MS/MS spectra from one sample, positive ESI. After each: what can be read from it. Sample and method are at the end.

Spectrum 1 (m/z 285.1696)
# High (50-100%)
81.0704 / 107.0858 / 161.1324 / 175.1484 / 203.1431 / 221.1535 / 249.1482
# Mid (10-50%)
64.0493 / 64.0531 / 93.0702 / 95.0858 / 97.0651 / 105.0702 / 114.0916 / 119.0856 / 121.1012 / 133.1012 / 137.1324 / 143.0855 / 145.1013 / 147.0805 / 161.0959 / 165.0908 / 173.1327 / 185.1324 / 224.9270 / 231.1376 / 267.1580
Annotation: Low-mass fragments fit 161.1324 C12H17+, 137.1324 C10H17+, 133.1012 C10H13+, 119.0856 C9H11+, 114.0916 C6H12NO+, 107.0858 C8H11+, 105.0702 C8H9+, 97.0651 C6H9O+, 95.0858 C7H11+, 93.0702 C7H9+, 81.0704 C6H9+. No confident formula. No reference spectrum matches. tR 1.7 min.

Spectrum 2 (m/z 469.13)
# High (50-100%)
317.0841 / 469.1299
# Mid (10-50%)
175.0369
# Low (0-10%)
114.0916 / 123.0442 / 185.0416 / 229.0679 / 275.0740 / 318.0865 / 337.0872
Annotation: Low-mass fragments fit 123.0442 C7H7O2+, 114.0916 C6H12NO+. No confident formula. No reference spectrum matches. tR 1.7 min.

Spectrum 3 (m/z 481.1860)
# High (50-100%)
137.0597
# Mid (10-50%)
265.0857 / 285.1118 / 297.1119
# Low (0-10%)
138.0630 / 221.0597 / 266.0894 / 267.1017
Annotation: No confident formula. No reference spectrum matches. tR 1.7 min.

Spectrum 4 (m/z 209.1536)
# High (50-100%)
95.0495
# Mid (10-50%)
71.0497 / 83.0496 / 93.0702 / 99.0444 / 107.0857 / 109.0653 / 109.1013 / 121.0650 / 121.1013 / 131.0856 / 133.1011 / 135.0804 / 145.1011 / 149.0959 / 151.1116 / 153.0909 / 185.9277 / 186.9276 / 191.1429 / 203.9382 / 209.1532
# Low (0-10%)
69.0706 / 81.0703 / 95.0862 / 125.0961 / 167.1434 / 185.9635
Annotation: Low-mass fragments fit 167.1434 C11H19O+, 151.1116 C10H15O+, 149.0959 C10H13O+, 135.0804 C9H11O+, 133.1011 C10H13+, 125.0961 C8H13O+, 121.0650 C8H9O+, 109.1013 C8H13+, 109.0653 C7H9O+, 107.0857 C8H11+, 99.0444 C5H7O2+, 95.0862 C7H11+, 95.0495 C6H7O+, 93.0702 C7H9+, 83.0496 C5H7O+, 81.0703 C6H9+, 71.0497 C4H7O+. No confident formula. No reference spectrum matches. tR 1.8 min.

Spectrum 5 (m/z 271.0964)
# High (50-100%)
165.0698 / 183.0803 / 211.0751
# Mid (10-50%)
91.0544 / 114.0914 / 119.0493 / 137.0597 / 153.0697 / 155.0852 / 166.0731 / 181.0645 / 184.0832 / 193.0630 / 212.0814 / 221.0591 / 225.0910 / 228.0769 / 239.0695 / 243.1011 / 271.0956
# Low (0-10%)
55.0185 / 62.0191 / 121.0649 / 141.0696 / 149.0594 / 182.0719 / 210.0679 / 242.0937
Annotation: Low-mass fragments fit 141.0696 C11H9+, 121.0649 C8H9O+, 114.0914 C6H12NO+, 91.0544 C7H7+. No confident formula. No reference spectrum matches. tR 1.8 min.

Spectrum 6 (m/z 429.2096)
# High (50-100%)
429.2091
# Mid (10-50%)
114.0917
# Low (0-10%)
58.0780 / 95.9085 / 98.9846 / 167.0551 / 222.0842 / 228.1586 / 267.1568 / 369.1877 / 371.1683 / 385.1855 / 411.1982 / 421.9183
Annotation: Low-mass fragments fit 114.0917 C6H12NO+. No confident formula. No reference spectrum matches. tR 1.8 min.

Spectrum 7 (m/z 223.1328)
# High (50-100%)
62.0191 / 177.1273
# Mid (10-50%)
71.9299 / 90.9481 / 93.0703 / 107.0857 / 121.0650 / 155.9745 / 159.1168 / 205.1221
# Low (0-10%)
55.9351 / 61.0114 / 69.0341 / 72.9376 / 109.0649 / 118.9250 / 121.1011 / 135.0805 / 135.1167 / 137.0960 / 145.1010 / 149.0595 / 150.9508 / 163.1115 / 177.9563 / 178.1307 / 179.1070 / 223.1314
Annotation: Low-mass fragments fit 163.1115 C11H15O+, 159.1168 C12H15+, 145.1010 C11H13+, 137.0960 C9H13O+, 135.1167 C10H15+, 135.0805 C9H11O+, 121.0650 C8H9O+, 109.0649 C7H9O+, 107.0857 C8H11+, 93.0703 C7H9+, 69.0341 C4H5O+. No confident formula. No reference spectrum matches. tR 1.8 min.

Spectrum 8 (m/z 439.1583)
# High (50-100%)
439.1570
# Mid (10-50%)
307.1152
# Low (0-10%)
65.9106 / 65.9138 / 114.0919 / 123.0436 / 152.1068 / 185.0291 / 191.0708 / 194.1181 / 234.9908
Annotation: Low-mass fragments fit 152.1068 C9H14NO+, 114.0919 C6H12NO+. No confident formula. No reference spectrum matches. tR 1.8 min.

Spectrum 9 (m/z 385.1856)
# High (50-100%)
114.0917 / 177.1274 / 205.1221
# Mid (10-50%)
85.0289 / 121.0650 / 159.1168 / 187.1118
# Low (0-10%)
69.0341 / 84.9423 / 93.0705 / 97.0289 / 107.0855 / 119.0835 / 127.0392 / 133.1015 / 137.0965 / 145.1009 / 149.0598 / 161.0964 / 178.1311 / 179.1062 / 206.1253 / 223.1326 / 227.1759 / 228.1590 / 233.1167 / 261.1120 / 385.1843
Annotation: Low-mass fragments fit 159.1168 C12H15+, 137.0965 C9H13O+, 133.1015 C10H13+, 127.0392 C6H7O3+, 121.0650 C8H9O+, 114.0917 C6H12NO+, 107.0855 C8H11+, 97.0289 C5H5O2+, 93.0705 C7H9+, 85.0289 C4H5O2+, 69.0341 C4H5O+. No confident formula. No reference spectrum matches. tR 1.8 min.

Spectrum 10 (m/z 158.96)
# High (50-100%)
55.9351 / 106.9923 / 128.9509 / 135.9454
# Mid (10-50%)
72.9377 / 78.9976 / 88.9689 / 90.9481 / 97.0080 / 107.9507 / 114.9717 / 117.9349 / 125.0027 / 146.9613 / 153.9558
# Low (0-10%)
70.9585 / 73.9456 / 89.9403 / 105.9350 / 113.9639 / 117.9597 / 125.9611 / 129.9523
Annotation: Likely inorganic or metal-containing ion. tR 1.8 min.

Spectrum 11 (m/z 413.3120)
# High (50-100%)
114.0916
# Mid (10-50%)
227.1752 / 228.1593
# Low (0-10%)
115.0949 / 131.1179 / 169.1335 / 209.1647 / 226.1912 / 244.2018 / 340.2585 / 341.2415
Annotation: Low-mass fragments fit 131.1179 C6H15N2O+, 114.0916 C6H12NO+. No confident formula. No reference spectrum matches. tR 1.8 min.

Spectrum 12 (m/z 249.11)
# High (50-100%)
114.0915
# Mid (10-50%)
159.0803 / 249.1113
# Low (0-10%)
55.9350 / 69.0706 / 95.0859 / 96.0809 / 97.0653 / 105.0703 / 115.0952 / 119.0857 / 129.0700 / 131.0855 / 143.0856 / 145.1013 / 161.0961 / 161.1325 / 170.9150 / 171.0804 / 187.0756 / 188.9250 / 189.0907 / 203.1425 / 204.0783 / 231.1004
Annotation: Low-mass fragments fit 114.0915 C6H12NO+, 96.0809 C6H10N+. No confident formula. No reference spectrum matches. tR 1.8 min.

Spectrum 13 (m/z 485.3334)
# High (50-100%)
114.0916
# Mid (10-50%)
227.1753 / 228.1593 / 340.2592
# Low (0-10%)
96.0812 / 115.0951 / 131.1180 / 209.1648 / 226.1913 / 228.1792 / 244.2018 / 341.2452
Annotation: Low-mass fragments fit 131.1180 C6H15N2O+, 114.0916 C6H12NO+, 96.0812 C6H10N+. No confident formula. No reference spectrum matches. tR 1.8 min.

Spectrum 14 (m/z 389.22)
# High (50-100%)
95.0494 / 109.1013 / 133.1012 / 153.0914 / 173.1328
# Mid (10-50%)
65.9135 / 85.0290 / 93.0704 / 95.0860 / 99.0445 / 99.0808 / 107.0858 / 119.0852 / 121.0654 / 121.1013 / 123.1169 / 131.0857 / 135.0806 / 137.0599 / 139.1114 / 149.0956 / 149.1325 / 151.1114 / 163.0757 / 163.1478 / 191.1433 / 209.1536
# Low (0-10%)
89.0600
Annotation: Low-mass fragments fit 173.1328 C13H17+, 153.0914 C9H13O2+, 149.1325 C11H17+, 135.0806 C9H11O+, 133.1012 C10H13+, 131.0857 C10H11+, 123.1169 C9H15+, 121.0654 C8H9O+, 109.1013 C8H13+, 107.0858 C8H11+, 99.0808 C6H11O+, 99.0445 C5H7O2+, 95.0860 C7H11+, 95.0494 C6H7O+, 93.0704 C7H9+, 89.0600 C4H9O2+, 85.0290 C4H5O2+. No confident formula. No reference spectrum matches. tR 1.8 min.

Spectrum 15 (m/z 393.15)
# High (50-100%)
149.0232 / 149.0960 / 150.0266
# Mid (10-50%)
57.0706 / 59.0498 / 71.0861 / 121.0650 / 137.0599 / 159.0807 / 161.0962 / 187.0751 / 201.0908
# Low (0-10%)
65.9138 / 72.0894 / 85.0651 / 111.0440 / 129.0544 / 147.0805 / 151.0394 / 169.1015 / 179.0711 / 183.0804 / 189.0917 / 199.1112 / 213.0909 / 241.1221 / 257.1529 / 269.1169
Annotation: Low-mass fragments fit 149.0960 C10H13O+, 149.0232 C8H5O3+, 137.0599 C8H9O2+, 121.0650 C8H9O+, 71.0861 C5H11+. No confident formula. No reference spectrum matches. tR 1.8 min.

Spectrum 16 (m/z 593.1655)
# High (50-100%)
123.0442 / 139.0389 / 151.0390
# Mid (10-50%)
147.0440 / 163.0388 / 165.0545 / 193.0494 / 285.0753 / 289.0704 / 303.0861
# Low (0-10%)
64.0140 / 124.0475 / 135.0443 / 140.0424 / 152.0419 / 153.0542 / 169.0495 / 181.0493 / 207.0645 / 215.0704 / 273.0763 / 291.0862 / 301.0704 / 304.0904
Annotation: Low-mass fragments fit 139.0389 C7H7O3+, 123.0442 C7H7O2+. No confident formula. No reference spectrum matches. tR 1.9 min.

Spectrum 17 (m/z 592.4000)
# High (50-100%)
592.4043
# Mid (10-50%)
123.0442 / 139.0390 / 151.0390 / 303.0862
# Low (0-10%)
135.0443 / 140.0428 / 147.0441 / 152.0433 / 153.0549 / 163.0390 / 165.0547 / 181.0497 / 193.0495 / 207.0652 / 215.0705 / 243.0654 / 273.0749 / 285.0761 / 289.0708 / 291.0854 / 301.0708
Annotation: Low-mass fragments fit 139.0390 C7H7O3+, 123.0442 C7H7O2+. No confident formula. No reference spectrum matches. tR 1.9 min.

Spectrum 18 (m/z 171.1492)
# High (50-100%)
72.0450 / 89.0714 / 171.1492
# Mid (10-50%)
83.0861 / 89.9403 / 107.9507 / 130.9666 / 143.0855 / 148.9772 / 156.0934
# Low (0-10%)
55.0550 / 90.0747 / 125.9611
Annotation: Low-mass fragments fit 89.0714 C3H9N2O+, 83.0861 C6H11+, 72.0450 C3H6NO+. No confident formula. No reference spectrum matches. tR 1.9 min.

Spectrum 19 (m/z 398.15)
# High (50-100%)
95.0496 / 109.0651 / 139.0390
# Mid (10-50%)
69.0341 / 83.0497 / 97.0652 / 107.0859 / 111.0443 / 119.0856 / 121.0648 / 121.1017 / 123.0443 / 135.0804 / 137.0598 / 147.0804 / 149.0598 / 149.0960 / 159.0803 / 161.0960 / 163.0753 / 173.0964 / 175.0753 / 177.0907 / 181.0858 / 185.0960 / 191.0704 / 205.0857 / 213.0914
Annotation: Low-mass fragments fit 161.0960 C11H13O+, 159.0803 C11H11O+, 149.0960 C10H13O+, 147.0804 C10H11O+, 139.0390 C7H7O3+, 135.0804 C9H11O+, 123.0443 C7H7O2+, 121.0648 C8H9O+, 119.0856 C9H11+, 111.0443 C6H7O2+, 109.0651 C7H9O+, 107.0859 C8H11+, 97.0652 C6H9O+, 95.0496 C6H7O+, 83.0497 C5H7O+, 69.0341 C4H5O+. No confident formula. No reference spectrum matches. tR 1.9 min.

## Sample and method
Organism or sample type: Euphorbiaceae
MS platform: Q-Exactive Plus
Preparation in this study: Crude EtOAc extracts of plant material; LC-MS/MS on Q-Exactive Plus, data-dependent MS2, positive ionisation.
This injection: extract: ethyl acetate; method: Q-Exactive Plus, ddMS2, positive mode; setting: New Caledonia; material: plant crude extract
Title: New Caledonian Euphorbiaceae part2
